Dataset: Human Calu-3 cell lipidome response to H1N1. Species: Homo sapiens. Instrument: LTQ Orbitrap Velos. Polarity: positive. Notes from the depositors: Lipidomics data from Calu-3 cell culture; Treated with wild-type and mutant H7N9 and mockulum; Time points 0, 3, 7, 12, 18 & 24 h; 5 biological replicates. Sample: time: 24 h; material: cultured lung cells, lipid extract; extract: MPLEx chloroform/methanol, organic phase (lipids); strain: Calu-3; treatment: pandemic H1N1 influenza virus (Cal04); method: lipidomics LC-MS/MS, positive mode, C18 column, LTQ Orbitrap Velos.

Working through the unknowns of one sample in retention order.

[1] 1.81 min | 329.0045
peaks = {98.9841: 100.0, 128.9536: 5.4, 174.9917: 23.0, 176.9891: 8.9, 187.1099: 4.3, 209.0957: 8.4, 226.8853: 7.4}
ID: Reads as inorganic or metal-containing ion.

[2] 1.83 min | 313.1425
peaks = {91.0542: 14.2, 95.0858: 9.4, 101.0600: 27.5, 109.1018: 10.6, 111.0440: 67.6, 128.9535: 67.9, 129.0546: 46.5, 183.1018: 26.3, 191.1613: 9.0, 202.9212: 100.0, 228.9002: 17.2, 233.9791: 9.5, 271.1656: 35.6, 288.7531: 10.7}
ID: Ion formula probably C19H21O4+. A better scan would help confirm this.

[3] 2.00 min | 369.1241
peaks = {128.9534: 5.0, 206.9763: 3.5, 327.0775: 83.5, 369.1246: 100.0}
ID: Precursor loses C3H6 to 327.0775. [M+H]+ of C21H21O4P; best candidate, uncertain: 2-Isopropylphenyl diphenyl phosphate, CC(C)c1ccccc1OP(=O)(Oc1ccccc1)Oc1ccccc1. A better scan would help confirm this.
Ranked candidates for C21H21O4P [M+H]+: 0.61 2-Isopropylphenyl diphenyl phosphate, CC(C)c1ccccc1OP(=O)(Oc1ccccc1)Oc1ccccc1 | 0.03 diphenyl (4-propan-2-ylphenyl) phosphate, CC(C)c1ccc(OP(=O)(Oc2ccccc2)Oc2ccccc2)cc1 | 0.36 not listed

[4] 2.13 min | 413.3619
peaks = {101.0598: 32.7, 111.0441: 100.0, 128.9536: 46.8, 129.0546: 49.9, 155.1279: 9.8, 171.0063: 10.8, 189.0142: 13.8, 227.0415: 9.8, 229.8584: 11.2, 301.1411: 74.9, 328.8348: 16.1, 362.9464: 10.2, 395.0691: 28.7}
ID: Likely formula C25H48O4 ([M+H]+, ion C25H49O4+).

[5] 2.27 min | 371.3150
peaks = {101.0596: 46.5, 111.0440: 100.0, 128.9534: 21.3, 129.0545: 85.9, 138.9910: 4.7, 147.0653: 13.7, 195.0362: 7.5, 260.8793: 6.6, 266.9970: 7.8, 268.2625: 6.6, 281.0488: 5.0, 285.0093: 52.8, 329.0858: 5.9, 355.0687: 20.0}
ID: [M+H]+ of C22H42O4, probably Di(2-ethylhexyl) adipate, CCCCC(CC)COC(=O)CCCCC(=O)OCC(CC)CCCC. Likely class: Fatty Acyls. A better scan would help confirm this.
Ranked candidates for C22H42O4 [M+H]+: 0.75 Di(2-ethylhexyl) adipate, CCCCC(CC)COC(=O)CCCCC(=O)OCC(CC)CCCC | 0.05 Dioctyl adipate, CCCCCCCCOC(=O)CCCCC(=O)OCCCCCCCC | 0.20 not listed

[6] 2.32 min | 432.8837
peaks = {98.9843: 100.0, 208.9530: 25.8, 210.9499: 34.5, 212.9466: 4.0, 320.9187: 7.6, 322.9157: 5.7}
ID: Reads as inorganic or metal-containing ion.

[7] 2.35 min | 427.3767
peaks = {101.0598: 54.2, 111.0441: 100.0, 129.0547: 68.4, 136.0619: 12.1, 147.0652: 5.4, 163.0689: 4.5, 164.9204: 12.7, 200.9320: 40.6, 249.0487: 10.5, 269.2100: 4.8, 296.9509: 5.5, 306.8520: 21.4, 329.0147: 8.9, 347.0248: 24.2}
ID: Likely formula C26H50O4 ([M+H]+, ion C26H51O4+). A better scan would help confirm this.

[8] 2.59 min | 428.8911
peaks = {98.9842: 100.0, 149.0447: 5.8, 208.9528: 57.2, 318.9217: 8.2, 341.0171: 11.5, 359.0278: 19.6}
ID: Ion formula C9H16Cl6O4P+; adduct and structure open.

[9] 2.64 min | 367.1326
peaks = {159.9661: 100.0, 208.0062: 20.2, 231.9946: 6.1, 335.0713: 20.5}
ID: Ion formula C17H23N2O5S+; adduct and structure open. A better scan would help confirm this. Much of the strong signal is not assigned to this ion.

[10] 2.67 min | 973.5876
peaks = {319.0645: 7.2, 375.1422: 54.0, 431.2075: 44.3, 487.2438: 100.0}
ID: Ion formula probably C58H87O8P2+. A better scan would help confirm this.

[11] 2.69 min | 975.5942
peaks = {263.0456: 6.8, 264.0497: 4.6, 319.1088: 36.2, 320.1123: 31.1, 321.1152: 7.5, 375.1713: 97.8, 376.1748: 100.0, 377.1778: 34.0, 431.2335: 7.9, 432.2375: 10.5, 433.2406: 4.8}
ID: Ion formula probably C58H87O8P2+. What was isolated is the M+2 isotope of that ion.

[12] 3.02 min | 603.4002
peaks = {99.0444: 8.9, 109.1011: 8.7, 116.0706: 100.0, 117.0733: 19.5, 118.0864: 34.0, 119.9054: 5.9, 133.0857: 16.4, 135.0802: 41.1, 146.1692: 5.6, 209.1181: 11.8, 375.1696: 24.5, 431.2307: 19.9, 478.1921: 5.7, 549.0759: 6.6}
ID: Low-mass fragments fit 118.0864 C5H12NO2+, 116.0706 C5H10NO2+, 109.1011 C8H13+, 99.0444 C5H7O2+.

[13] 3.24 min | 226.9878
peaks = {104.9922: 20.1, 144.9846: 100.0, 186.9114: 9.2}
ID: Likely salt cluster ion: C4H7O5Na4+.

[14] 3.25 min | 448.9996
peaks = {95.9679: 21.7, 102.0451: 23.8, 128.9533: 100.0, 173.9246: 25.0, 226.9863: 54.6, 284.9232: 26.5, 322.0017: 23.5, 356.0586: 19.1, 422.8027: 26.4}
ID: Reads as inorganic or metal-containing ion.

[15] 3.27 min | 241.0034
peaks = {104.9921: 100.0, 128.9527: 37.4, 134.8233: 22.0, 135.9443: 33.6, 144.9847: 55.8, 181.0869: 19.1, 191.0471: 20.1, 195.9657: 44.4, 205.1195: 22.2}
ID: Reads as inorganic or metal-containing ion.

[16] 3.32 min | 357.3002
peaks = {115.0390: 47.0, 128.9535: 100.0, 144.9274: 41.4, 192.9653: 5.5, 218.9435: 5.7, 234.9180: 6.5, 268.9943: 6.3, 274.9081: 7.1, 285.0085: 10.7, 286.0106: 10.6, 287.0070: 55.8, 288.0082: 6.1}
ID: Likely formula C21H40O4 ([M+H]+, ion C21H41O4+). Much of the strong signal is not assigned to this ion.

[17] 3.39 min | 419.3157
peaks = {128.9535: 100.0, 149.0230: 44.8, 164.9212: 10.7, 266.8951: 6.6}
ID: Ion formula probably C26H43O4+. Much of the strong signal is not assigned to this ion.

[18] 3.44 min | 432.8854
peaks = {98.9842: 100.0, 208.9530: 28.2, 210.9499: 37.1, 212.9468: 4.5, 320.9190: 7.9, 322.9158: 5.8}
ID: Reads as inorganic or metal-containing ion.

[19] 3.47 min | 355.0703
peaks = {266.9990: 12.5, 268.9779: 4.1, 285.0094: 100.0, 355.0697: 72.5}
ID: Reads as siloxane background ion.

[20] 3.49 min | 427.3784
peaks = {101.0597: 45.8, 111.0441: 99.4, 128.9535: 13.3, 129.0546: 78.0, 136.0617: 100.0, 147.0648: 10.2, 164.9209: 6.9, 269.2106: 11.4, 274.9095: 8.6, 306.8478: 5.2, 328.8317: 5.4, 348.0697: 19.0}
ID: Low-mass fragments fit 129.0546 C6H9O3+, 111.0441 C6H7O2+, 101.0597 C5H9O2+.

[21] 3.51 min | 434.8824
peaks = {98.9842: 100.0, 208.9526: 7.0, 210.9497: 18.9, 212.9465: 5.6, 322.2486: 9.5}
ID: Reads as inorganic or metal-containing ion.

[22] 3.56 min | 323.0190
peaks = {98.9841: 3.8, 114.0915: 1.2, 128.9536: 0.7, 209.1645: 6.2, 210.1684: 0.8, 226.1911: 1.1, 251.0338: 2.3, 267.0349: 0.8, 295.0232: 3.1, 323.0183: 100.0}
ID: Precursor loses CO to 295.0232. Low-mass fragments fit 114.0915 C6H12NO+.

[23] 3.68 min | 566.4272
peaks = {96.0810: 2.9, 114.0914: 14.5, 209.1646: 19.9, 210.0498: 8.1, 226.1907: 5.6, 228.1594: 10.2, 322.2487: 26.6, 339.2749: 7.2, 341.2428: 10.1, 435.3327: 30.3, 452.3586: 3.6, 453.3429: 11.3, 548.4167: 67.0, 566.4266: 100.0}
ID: Precursor loses H2O to 548.4167. [M+H]+ of C30H55N5O5; best candidate, uncertain: O=C1CCCCCNC(=O)CCCCCNC(=O)CCCCCNC(=O)CCCCCNC(=O)CCCCCN1.
Ranked candidates for C30H55N5O5 [M+H]+: 0.57 O=C1CCCCCNC(=O)CCCCCNC(=O)CCCCCNC(=O)CCCCCNC(=O)CCCCCN1 | 0.43 not listed

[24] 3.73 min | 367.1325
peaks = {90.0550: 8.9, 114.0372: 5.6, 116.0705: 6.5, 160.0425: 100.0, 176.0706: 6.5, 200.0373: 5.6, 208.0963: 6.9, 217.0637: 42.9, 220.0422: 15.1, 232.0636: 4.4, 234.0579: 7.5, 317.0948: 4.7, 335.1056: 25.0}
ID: Precursor loses CH4O to 335.1056. [M+H]+ of C17H22N2O5S, probably COC(=O)C(NC(=O)Cc1ccccc1)C1NC(C(=O)O)C(C)(C)S1. Likely class: Carboxylic acids and derivatives.
Ranked candidates for C17H22N2O5S [M+H]+: 0.72 COC(=O)C(NC(=O)Cc1ccccc1)C1NC(C(=O)O)C(C)(C)S1 | 0.28 not listed

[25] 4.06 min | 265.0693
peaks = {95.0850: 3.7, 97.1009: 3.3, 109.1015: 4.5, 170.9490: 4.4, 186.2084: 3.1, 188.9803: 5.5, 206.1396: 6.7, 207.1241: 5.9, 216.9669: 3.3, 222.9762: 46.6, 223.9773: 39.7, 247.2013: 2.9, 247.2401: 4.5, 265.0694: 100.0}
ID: Low-mass fragments fit 109.1015 C8H13+, 97.1009 C7H13+, 95.0850 C7H11+.

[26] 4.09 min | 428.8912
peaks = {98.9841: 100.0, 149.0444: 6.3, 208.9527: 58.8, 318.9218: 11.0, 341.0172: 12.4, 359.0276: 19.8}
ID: Likely Tris(1,3-dichloro-2-propyl) phosphate, O=P(OC(CCl)CCl)(OC(CCl)CCl)OC(CCl)CCl or a close isomer (C9H15Cl6O4P, [M+H]+). Likely class: Organic phosphoric acids and derivatives.
Ranked candidates for C9H15Cl6O4P [M+H]+: 0.40 Tris(1,3-dichloro-2-propyl) phosphate, O=P(OC(CCl)CCl)(OC(CCl)CCl)OC(CCl)CCl | 0.60 not listed

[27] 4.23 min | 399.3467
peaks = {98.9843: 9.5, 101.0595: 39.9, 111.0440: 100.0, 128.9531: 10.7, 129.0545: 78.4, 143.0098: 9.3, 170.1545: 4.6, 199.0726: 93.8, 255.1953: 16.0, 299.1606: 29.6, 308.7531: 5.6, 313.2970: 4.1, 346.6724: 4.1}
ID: Likely formula C24H46O4 ([M+H]+, ion C24H47O4+). Likely class: Fatty Acyls.
Ranked candidates for C24H46O4 [M+H]+: 0.13 bis(7-methyloctyl) hexanedioate, CC(C)CCCCCCOC(=O)CCCCC(=O)OCCCCCCC(C)C | 0.05 bis(3,5,5-trimethylhexyl) hexanedioate, CC(CCOC(=O)CCCCC(=O)OCCC(C)CC(C)(C)C)CC(C)(C)C | 0.04 dinonyl hexanedioate, CCCCCCCCCOC(=O)CCCCC(=O)OCCCCCCCCC | 0.78 not listed

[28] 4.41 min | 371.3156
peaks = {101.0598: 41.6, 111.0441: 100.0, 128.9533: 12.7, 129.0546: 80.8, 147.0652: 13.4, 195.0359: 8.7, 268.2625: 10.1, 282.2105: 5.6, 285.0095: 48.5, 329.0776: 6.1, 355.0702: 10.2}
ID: Likely formula C22H42O4 ([M+H]+, ion C22H43O4+). Likely class: Fatty Acyls. A better scan would help confirm this.
Ranked candidates for C22H42O4 [M+H]+: 0.30 Dioctyl adipate, CCCCCCCCOC(=O)CCCCC(=O)OCCCCCCCC | 0.27 Di(2-ethylhexyl) adipate, CCCCC(CC)COC(=O)CCCCC(=O)OCC(CC)CCCC | 0.03 bis(6-methylheptyl) hexanedioate, CC(C)CCCCCOC(=O)CCCCC(=O)OCCCCCC(C)C | 0.40 not listed

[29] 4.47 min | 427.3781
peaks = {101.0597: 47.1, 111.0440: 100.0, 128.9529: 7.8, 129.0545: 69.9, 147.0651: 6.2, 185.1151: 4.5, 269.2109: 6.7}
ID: Likely formula C26H50O4 ([M+H]+, ion C26H51O4+). Likely class: Fatty Acyls.
Ranked candidates for C26H50O4 [M+H]+: 0.21 bis(8-methylnonyl) hexanedioate, CC(C)CCCCCCCOC(=O)CCCCC(=O)OCCCCCCCC(C)C | 0.08 didecyl hexanedioate, CCCCCCCCCCOC(=O)CCCCC(=O)OCCCCCCCCCC | 0.03 bis(5-methyl-2-propan-2-ylhexyl) hexanedioate, CC(C)CCC(COC(=O)CCCCC(=O)OCC(CCC(C)C)C(C)C)C(C)C | 0.68 not listed
